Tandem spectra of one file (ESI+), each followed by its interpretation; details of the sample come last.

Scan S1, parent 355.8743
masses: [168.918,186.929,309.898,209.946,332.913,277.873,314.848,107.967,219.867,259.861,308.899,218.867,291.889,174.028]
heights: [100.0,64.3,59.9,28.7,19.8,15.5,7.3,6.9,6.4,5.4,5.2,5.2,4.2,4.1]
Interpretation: Likely inorganic or metal-containing ion. Elutes at 876 s.

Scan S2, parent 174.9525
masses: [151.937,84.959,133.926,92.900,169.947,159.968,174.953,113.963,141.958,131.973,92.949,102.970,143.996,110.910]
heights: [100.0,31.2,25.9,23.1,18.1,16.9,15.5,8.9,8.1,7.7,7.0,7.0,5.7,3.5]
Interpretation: Likely inorganic or metal-containing ion. Elutes at 877 s.

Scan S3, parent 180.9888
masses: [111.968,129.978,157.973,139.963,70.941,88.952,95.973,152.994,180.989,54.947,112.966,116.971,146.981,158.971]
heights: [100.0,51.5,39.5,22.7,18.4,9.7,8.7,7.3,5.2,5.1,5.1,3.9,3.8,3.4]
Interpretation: Likely inorganic or metal-containing ion. Elutes at 878 s.

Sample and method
Listed for the study as a whole: environmental samples, Synechococcus
Mass spectrometer: Q Exactive Plus
Preparation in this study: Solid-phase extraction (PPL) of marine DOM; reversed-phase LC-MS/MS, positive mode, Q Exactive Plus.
Method: positive mode MS2, Q Exactive Plus
Material: algal extract
Data set: DOM Inter-Laboratory-LCMS-2021-Lab030
